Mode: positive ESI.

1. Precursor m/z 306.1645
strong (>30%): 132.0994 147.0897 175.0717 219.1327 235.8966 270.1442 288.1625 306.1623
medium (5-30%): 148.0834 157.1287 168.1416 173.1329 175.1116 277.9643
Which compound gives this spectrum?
Composition C12H24N3O6+; not identified further. This scan alone may not settle the call. Observed at 0.8 min.

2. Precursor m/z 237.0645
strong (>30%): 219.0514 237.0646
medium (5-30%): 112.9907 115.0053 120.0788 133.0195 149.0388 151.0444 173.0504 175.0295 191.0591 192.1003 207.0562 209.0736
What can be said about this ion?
Likely metal adduct ion. (p = 0.87). Observed at 0.8 min.

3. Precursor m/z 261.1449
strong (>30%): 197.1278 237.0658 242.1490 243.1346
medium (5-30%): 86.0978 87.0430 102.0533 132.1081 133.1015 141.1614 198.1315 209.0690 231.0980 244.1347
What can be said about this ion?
Ion C11H21N2O5+, likely [M+H]+ of C11H20N2O5; structure open. (p = 0.79). Observed at 0.8 min.
Possible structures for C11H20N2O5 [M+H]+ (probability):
gamma-Glutamylleucine, CC(C)CC(NC(=O)CCC(N)C(=O)O)C(=O)O 0.43
not listed 0.57

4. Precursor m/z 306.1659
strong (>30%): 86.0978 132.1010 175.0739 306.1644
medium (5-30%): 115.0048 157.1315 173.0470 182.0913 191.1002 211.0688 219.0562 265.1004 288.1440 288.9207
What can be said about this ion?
Ion C12H24N3O6+, likely [M+H]+ of C12H23N3O6; structure open. Class: Polypeptides. This scan alone may not settle the call. (p = 0.93). Observed at 0.8 min.
Possible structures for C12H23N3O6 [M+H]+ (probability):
Ser-Ser-Leu, CC(C)CC(NC(=O)C(CO)NC(=O)C(N)CO)C(=O)O 0.30
Ser-Ser-Ile, CCC(C)C(NC(=O)C(CO)NC(=O)C(N)CO)C(=O)O 0.10
not listed 0.60

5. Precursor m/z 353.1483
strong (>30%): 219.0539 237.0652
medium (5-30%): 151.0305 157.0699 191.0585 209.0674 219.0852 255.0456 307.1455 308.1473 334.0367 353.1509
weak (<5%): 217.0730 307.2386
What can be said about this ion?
Tentative composition C20H21N2O4+. (p = 0.71). Observed at 0.8 min.

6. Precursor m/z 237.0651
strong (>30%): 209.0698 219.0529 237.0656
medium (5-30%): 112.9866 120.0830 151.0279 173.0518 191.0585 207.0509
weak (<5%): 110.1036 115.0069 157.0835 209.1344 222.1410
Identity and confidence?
Likely metal adduct ion. (p = 0.87). Observed at 0.9 min.

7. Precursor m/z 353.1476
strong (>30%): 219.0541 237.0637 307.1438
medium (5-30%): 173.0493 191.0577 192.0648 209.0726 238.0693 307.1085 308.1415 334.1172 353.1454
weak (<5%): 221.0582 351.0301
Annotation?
Tentative composition C20H21N2O4+. (p = 0.71). Observed at 0.9 min.

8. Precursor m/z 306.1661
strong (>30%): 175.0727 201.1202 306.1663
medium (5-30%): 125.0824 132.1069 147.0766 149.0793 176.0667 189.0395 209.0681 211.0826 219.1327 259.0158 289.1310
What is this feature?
Ion C12H24N3O6+, likely [M+H]+ of C12H23N3O6; structure open. Class: Polypeptides. This scan alone may not settle the call. (p = 0.93). Observed at 0.9 min.
Possible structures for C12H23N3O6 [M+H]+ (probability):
Ser-Ser-Leu, CC(C)CC(NC(=O)C(CO)NC(=O)C(N)CO)C(=O)O 0.30
Ser-Ser-Ile, CCC(C)C(NC(=O)C(CO)NC(=O)C(N)CO)C(=O)O 0.10
not listed 0.60

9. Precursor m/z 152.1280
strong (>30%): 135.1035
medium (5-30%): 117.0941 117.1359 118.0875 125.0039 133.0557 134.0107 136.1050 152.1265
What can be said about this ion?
Ion C6H18NO3+, likely [M+NH4]+ of C6H14O3; structure open. This scan alone may not settle the call. (p = 0.90). Observed at 0.9 min.
Possible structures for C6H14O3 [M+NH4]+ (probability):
2-(2-Ethoxyethoxy)ethanol, CCOCCOCCO 0.25
1,1'-oxydi-2-propanol, CC(O)COCC(C)O 0.05
3-(3-hydroxypropoxy)propan-1-ol, OCCCOCCCO 0.04
not listed 0.66

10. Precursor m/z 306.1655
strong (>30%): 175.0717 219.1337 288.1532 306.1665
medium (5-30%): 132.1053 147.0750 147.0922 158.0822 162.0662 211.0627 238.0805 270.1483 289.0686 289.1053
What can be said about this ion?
Tentative composition C12H24N3O6+. (p = 0.57). Observed at 0.9 min.
Possible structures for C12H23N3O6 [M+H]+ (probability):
Ser-Ser-Ile, CCC(C)C(NC(=O)C(CO)NC(=O)C(N)CO)C(=O)O 0.19
Ser-Ser-Leu, CC(C)CC(NC(=O)C(CO)NC(=O)C(N)CO)C(=O)O 0.11
Leu-Ser-Ser, CC(C)CC(N)C(=O)NC(CO)C(=O)NC(CO)C(=O)O 0.08
not listed 0.62

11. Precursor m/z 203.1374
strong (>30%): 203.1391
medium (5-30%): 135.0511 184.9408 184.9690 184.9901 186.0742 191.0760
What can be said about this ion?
Tentative composition C9H19N2O3+. This scan alone may not settle the call. Observed at 0.9 min.

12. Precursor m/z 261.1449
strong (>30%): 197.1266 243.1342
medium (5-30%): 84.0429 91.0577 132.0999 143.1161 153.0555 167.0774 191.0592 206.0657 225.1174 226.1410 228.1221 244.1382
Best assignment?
Ion C11H21N2O5+, likely [M+H]+ of C11H20N2O5; structure open. This scan alone may not settle the call. (p = 0.81). Observed at 0.9 min.
Possible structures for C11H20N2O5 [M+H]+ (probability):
gamma-Glutamylleucine, CC(C)CC(NC(=O)CCC(N)C(=O)O)C(=O)O 0.29
not listed 0.71

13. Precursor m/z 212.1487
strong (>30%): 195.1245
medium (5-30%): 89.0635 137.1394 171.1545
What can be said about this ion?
Tentative composition C8H22NO5+. (p = 0.54). Observed at 0.9 min.

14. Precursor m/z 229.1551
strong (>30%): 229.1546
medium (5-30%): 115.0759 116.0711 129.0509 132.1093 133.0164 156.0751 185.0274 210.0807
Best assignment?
Tentative composition C11H21N2O3+. This scan alone may not settle the call. Observed at 0.9 min.

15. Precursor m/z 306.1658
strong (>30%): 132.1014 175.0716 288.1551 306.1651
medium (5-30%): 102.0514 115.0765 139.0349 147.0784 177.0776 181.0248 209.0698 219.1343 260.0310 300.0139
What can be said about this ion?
Tentative composition C12H24N3O6+. (p = 0.57). Observed at 0.9 min.
Possible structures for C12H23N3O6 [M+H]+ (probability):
Ser-Ser-Leu, CC(C)CC(NC(=O)C(CO)NC(=O)C(N)CO)C(=O)O 0.19
Ser-Ser-Ile, CCC(C)C(NC(=O)C(CO)NC(=O)C(N)CO)C(=O)O 0.10
Leu-Ser-Ser, CC(C)CC(N)C(=O)NC(CO)C(=O)NC(CO)C(=O)O 0.07
not listed 0.64

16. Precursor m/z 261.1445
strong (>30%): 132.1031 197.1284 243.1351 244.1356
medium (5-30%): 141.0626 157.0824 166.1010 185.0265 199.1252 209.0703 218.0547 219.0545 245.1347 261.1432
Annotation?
Ion C11H21N2O5+, likely [M+H]+ of C11H20N2O5; structure open. (p = 0.72). Observed at 0.9 min.

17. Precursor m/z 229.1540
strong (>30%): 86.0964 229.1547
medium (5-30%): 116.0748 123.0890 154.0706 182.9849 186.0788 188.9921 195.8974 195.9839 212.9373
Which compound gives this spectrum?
Tentative composition C11H21N2O3+. This scan alone may not settle the call. Much of the strong signal is not assigned to this ion. Observed at 0.9 min.

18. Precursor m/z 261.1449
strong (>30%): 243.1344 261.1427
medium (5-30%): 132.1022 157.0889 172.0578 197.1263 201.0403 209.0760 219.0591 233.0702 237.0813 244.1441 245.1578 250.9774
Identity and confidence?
Ion C11H21N2O5+, likely [M+H]+ of C11H20N2O5; structure open. (p = 0.87). Observed at 1.0 min.
Possible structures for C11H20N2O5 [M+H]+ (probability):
gamma-Glutamylleucine, CC(C)CC(NC(=O)CCC(N)C(=O)O)C(=O)O 0.36
not listed 0.64

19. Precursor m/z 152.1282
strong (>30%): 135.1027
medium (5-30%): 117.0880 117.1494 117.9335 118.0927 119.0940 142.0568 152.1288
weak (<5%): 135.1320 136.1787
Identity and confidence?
Ion C6H18NO3+, likely [M+NH4]+ of C6H14O3; structure open. This scan alone may not settle the call. (p = 0.92). Observed at 1.0 min.
Possible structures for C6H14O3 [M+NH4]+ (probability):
1,1'-oxydi-2-propanol, CC(O)COCC(C)O 0.12
2-(2-Ethoxyethoxy)ethanol, CCOCCOCCO 0.09
not listed 0.79

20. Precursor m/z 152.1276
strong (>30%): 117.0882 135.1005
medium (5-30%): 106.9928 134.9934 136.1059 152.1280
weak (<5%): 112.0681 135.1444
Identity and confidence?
Ion C6H18NO3+, likely [M+NH4]+ of C6H14O3; structure open. Class: Organooxygen compounds. (p = 0.80). Observed at 1.0 min.
Possible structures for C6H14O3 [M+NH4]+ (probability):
1,1'-oxydi-2-propanol, CC(O)COCC(C)O 0.17
poly(propylene glycol) macromolecule, CC(O)COC(C)CO 0.12
3-(3-hydroxypropoxy)propan-1-ol, OCCCOCCCO 0.07
not listed 0.64

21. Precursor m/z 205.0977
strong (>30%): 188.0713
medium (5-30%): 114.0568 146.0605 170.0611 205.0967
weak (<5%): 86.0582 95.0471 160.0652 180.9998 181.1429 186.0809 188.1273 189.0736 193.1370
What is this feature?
[M+H]+ of C11H12N2O2, probably Tryptophan, NC(Cc1c[nH]c2ccccc12)C(=O)O. Class: Indoles and derivatives. (p = 0.75). Observed at 1.0 min.
Possible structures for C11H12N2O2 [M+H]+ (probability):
Tryptophan, NC(Cc1c[nH]c2ccccc12)C(=O)O 0.75
not listed 0.25

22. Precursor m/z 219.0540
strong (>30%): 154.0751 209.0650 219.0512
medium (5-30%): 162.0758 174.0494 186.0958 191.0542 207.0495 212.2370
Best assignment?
Reads as calcium adduct ion (CaC7H15O5+). This scan alone may not settle the call. (p = 0.90). Observed at 1.0 min.

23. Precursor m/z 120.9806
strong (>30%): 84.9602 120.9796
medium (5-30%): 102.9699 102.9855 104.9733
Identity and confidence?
Reads as calcium adduct ion (CaCH5O4+). (p = 0.82). Observed at 1.0 min.

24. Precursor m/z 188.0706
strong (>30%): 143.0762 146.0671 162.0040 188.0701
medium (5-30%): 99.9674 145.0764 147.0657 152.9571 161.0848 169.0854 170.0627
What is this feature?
Composition C11H10NO2+; not identified further. This scan alone may not settle the call. Much of the strong signal is not assigned to this ion. Observed at 1.1 min.

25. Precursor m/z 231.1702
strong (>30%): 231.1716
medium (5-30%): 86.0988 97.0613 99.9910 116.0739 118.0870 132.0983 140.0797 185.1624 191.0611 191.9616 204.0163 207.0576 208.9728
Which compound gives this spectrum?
Tentative composition C11H23N2O3+. This spectrum alone may not be enough to confirm it. Observed at 1.1 min.

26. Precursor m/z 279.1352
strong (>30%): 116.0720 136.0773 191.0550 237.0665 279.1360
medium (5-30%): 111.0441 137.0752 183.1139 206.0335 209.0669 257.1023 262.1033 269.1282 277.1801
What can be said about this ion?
Tentatively tyrosyl-proline, NC(Cc1ccc(O)cc1)C(=O)N1CCCC1C(=O)O or a related isomer (C14H18N2O4, [M+H]+). Observed at 1.1 min.

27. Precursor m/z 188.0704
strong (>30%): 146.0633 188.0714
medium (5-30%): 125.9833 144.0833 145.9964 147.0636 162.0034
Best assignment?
Composition C11H10NO2+; not identified further. Observed at 1.1 min.

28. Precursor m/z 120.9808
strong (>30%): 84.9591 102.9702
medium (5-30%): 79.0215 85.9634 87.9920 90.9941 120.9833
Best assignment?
Mass differences fit H2O to 102.9702, 2 H2O to 84.9591. Observed at 1.1 min.

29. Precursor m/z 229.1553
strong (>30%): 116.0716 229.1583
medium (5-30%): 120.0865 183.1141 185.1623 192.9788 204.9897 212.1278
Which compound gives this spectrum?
Mass differences fit NH3 to 212.1278, C2H6O to 183.1141. By mass alone: 116.0716 C5H10NO2+. Observed at 1.1 min.

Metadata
Sample origin: Homo sapiens
Mass spectrometer: maXis
Preparation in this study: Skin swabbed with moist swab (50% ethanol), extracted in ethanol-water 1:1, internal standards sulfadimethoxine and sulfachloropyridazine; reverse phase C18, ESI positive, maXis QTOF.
Sample metadata: clinical group: healthy; material: facial skin swab; extract: ethanol-water 1:1; method: C18 reverse phase, ESI positive, maXis
Dataset: Shiseido skin samples
